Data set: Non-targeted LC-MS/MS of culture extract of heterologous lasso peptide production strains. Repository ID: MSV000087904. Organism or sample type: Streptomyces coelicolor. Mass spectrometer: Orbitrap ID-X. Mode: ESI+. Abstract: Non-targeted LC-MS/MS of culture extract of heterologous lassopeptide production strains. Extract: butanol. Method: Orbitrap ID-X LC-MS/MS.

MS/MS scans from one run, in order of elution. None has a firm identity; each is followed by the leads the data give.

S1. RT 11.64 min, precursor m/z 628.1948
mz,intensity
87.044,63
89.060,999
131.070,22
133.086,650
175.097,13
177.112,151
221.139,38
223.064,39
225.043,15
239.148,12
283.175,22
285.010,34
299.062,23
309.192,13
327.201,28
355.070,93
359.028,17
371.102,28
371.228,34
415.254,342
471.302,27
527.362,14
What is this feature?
Reads as siloxane background ion. A better scan would help confirm this.

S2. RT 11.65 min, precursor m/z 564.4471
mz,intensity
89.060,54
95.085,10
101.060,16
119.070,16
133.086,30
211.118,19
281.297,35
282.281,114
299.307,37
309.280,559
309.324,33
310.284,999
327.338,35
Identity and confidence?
The ion is C30H62NO8+. A better scan would help confirm this.

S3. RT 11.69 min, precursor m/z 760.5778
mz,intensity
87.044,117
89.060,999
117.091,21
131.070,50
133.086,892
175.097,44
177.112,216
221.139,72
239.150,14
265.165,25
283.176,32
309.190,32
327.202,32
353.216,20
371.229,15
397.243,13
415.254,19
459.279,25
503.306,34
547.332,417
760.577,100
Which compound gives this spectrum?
C38H82NO13+; most likely C38H78O13 as [M+NH4]+. No structure assigned. Likely class: Organooxygen compounds.
Assigned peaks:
87.044 = C4H7O2+
89.060 = C4H9O2+
131.070 = C6H11O3+
133.086 = C6H13O3+
175.097 = C8H15O4+
177.112 = C8H17O4+
221.139 = C10H21O5+
547.332 = C24H51O13+
760.577 = C38H82NO13+ precursor
Ranked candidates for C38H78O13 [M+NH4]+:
0.36 CCCCCCCCCCCCCCOCCOCCOCCOCCOCCOCCOCCOCCOCCOCCOCCOCCO
0.03 CCCCCCCCCCCCC(C)OCCOCCOCCOCCOCCOCCOCCOCCOCCOCCOCCOCCO (in silico)
0.61 none of these

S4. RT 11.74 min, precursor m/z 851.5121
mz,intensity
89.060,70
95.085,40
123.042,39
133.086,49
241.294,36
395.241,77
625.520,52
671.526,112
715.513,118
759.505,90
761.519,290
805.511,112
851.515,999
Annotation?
Tentative composition C44H76NaO14+.
Assigned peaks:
89.060 = C4H9O2+
95.085 = C7H11+
123.042 = C5H8NaO2+
133.086 = C6H13O3+
625.520 = C41H69O4+
671.526 = C42H71O6+ (loss of C2H5NaO8)
759.505 = C44H71O10+ (loss of H5NaO4)
851.515 = C44H76NaO14+ precursor

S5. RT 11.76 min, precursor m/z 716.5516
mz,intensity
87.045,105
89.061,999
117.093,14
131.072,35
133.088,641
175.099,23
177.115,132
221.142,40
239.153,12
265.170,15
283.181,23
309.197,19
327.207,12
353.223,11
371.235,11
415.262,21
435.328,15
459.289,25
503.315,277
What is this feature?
Tentative composition C36H78NO12+. A better scan would help confirm this.

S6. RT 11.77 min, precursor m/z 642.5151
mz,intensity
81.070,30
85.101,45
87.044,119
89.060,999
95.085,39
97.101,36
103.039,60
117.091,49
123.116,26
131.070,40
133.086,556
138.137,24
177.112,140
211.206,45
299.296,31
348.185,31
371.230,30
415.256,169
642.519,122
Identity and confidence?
C33H72NO10+; most likely C33H68O10 as [M+NH4]+. No structure assigned.
Assigned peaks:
85.101 = C6H13+
87.044 = C4H7O2+
89.060 = C4H9O2+
103.039 = C4H7O3+
117.091 = C6H13O2+
133.086 = C6H13O3+
177.112 = C8H17O4+
211.206 = C14H27O+
642.519 = C33H72NO10+ precursor
Ranked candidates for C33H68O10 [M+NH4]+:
0.46 CCCCCCCCCCCCCCCOCCOCCOCCOCCOCCOCCOCCOCCOCCO
0.03 CCCCCCCCCCCCCC(C)OCCOCCOCCOCCOCCOCCOCCOCCOCCO (in silico)
0.51 none of these

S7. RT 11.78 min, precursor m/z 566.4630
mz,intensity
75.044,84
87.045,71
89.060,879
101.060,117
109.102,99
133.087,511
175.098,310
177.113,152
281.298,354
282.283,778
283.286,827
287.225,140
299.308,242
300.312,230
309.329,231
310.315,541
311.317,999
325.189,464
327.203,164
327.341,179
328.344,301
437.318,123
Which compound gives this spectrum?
Tentative composition C30H64NO8+.

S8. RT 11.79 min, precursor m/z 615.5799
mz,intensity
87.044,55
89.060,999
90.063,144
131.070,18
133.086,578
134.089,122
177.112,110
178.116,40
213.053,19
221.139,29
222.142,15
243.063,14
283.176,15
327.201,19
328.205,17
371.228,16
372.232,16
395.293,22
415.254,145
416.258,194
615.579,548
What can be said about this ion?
Likely CCCCCCCCCCCCCCCCCC(=O)NCCNC(=O)CCCCCCCCCCCCCCCCC or a close isomer (C38H76N2O2, [M+Na]+). Likely class: Fatty Acyls. This ion alone may not settle the call.
Assigned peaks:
87.044 = C4H7O2+
615.579 = C38H76N2NaO2+ precursor
